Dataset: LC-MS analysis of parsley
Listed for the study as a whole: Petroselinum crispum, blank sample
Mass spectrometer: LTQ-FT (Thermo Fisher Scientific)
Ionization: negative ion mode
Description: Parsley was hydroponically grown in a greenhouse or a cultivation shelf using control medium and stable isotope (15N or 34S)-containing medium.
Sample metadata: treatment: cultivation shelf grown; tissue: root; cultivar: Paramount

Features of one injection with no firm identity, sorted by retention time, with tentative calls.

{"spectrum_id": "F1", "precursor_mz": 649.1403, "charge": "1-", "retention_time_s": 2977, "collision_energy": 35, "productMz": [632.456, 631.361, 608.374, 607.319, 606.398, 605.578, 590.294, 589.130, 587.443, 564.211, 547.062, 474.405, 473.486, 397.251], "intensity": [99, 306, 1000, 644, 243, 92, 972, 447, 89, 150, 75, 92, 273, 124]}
Ion formula probably C29H29O17-. A better scan would help confirm this. Some main peaks are unassigned, so the spectrum may be mixed.

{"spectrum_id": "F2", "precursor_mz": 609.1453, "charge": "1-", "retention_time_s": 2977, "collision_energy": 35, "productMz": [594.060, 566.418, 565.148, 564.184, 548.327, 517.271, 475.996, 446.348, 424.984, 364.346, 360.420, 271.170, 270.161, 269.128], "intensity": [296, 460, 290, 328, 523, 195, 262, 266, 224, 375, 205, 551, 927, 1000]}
Ion formula probably C27H29O16-. Some main peaks are unassigned, so the spectrum may be mixed.

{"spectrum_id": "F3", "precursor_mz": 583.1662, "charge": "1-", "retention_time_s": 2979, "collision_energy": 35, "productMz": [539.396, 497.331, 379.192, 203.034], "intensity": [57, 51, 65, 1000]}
Ion formula probably C26H31O15-.

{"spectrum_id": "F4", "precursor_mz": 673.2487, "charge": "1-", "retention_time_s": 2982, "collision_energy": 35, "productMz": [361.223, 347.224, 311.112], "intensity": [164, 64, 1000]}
The ion is C34H41O14-. A better scan would help confirm this.

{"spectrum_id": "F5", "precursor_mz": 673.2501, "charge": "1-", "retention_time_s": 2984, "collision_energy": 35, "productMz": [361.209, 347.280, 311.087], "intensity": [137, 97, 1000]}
Ion formula probably C34H41O14-.

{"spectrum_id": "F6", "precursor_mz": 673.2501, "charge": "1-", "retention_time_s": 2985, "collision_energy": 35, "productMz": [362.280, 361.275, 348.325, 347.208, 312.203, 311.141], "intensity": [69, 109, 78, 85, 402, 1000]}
The ion is C34H41O14-. A better scan would help confirm this.

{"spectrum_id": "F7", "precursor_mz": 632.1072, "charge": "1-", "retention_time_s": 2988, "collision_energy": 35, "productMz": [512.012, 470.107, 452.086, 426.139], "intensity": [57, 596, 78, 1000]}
Formula candidates: C28H26NO14S- (score 0.10, explains 81%).

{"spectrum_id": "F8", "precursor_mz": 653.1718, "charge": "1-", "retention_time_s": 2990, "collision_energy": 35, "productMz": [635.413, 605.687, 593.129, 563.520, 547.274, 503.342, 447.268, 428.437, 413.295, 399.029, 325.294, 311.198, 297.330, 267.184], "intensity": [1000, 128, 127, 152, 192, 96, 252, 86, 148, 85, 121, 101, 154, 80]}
Ion formula probably C29H33O17-. A better scan would help confirm this. Some main peaks are unassigned, so the spectrum may be mixed.

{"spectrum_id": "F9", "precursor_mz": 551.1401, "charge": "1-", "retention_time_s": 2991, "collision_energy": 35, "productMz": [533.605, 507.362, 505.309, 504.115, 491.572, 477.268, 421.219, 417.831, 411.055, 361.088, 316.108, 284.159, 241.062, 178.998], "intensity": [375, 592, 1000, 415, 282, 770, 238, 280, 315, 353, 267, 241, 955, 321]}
Ion formula probably C25H27O14-. Some main peaks are unassigned, so the spectrum may be mixed.

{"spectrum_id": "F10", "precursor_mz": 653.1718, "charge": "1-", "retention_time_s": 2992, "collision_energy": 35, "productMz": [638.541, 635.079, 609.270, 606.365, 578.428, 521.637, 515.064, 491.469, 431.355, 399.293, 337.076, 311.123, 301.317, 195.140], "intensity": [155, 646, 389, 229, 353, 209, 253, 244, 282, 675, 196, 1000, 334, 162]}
Ion formula probably C29H33O17-. Some main peaks are unassigned, so the spectrum may be mixed.

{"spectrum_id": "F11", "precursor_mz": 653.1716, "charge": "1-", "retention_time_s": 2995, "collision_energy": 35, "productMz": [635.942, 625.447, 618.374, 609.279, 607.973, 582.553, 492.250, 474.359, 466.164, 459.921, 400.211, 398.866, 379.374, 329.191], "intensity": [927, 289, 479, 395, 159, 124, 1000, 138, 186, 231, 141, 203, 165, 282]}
The ion is C29H33O17-. Some main peaks are unassigned, so the spectrum may be mixed.

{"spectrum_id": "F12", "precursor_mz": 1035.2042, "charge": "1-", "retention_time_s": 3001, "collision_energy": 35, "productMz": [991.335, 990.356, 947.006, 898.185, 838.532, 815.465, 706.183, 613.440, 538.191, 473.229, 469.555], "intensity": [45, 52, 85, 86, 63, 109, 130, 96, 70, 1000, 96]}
Ion formula probably C48H43O26-.
Peak assignments: 473.229 C37H29-

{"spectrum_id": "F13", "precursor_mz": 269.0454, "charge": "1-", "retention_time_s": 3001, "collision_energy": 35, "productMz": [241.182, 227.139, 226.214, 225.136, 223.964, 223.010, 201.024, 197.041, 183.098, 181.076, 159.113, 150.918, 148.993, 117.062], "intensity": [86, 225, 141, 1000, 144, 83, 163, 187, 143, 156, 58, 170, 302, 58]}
Ion formula probably C15H9O5-. Some main peaks are unassigned, so the spectrum may be mixed.

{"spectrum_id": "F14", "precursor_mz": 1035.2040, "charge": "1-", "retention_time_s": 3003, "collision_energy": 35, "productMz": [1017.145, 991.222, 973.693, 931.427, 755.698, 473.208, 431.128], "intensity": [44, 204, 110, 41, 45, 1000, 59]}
Ion formula probably C48H43O26-. A better scan would help confirm this.

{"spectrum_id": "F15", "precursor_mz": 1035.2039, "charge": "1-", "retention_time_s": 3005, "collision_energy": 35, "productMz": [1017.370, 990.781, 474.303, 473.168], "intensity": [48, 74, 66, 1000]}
Ion formula probably C48H43O26-.
Peak assignments: 473.168 C21H29O12-

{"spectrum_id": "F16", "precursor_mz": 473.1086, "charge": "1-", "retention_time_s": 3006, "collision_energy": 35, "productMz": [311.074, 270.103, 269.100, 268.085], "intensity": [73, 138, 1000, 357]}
The ion is C23H21O11-. A better scan would help confirm this. Some main peaks are unassigned, so the spectrum may be mixed.

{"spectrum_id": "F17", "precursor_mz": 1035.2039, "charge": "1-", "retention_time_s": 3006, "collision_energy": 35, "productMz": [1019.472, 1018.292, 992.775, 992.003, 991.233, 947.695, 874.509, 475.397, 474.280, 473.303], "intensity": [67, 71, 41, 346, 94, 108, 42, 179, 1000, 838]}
Ion formula probably C48H43O26-. A better scan would help confirm this.

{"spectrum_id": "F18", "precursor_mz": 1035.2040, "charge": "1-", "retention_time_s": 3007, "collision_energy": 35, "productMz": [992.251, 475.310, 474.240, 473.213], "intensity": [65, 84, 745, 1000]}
Ion formula probably C48H43O26-.
Peak assignments: 474.240 C30H34O5-•; 473.213 C33H29O3-

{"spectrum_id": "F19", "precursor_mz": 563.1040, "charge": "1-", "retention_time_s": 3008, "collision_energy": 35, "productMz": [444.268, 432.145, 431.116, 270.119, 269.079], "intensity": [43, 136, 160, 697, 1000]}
Ion formula probably C25H23O15-. A better scan would help confirm this. Some main peaks are unassigned, so the spectrum may be mixed.

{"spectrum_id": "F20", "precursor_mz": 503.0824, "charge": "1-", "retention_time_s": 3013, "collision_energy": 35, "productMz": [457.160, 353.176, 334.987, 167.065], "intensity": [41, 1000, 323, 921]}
Ion formula probably C23H19O13-. This ion alone may not settle the call. Some main peaks are unassigned, so the spectrum may be mixed.

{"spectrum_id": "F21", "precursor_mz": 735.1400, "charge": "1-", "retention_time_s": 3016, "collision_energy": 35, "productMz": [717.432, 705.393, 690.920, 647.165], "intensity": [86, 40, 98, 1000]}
Formula candidates: C32H31O20- (score 0.64, explains 45%). If right, neutral C32H32O20, [M-H]-.

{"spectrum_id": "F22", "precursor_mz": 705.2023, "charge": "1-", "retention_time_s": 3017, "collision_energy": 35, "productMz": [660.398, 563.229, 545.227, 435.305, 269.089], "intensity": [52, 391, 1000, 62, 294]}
The ion is C33H37O17-. A better scan would help confirm this. Some main peaks are unassigned, so the spectrum may be mixed.

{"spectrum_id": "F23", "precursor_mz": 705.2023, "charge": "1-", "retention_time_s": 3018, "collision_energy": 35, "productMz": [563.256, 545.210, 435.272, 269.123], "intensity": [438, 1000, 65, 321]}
The ion is C33H37O17-. A better scan would help confirm this. Some main peaks are unassigned, so the spectrum may be mixed.

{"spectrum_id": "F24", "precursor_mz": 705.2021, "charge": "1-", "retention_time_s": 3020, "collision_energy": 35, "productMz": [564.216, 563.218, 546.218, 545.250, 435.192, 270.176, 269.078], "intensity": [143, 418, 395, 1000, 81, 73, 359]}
The ion is C33H37O17-. A better scan would help confirm this. Some main peaks are unassigned, so the spectrum may be mixed.

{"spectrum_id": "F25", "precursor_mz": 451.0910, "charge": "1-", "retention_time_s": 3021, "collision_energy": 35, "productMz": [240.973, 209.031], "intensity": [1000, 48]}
Ion formula probably C17H23O12S-. A better scan would help confirm this. Some main peaks are unassigned, so the spectrum may be mixed.

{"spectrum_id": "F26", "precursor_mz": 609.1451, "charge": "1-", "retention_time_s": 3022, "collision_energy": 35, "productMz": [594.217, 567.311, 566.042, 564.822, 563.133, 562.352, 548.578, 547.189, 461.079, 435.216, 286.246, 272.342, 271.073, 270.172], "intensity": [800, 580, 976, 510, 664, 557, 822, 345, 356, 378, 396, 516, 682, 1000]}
The ion is C27H29O16-. Some main peaks are unassigned, so the spectrum may be mixed.

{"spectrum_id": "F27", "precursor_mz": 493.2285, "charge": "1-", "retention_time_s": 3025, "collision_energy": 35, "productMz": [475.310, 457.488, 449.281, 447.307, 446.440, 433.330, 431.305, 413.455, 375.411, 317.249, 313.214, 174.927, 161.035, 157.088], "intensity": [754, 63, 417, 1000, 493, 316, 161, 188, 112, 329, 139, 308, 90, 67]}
The ion is C22H37O12-. A better scan would help confirm this. Some main peaks are unassigned, so the spectrum may be mixed.

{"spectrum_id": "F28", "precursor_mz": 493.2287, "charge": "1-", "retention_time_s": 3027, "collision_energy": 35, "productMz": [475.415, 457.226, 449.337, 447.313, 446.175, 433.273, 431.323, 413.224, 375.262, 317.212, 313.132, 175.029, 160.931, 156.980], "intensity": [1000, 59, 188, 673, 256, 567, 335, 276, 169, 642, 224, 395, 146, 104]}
Ion formula probably C22H37O12-. Some main peaks are unassigned, so the spectrum may be mixed.

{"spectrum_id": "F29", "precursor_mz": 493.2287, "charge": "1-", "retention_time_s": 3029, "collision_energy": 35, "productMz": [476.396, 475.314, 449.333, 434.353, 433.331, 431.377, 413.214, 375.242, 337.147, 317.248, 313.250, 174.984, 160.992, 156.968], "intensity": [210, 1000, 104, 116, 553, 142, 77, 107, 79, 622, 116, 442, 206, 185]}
The ion is C22H37O12-. A better scan would help confirm this. Some main peaks are unassigned, so the spectrum may be mixed.
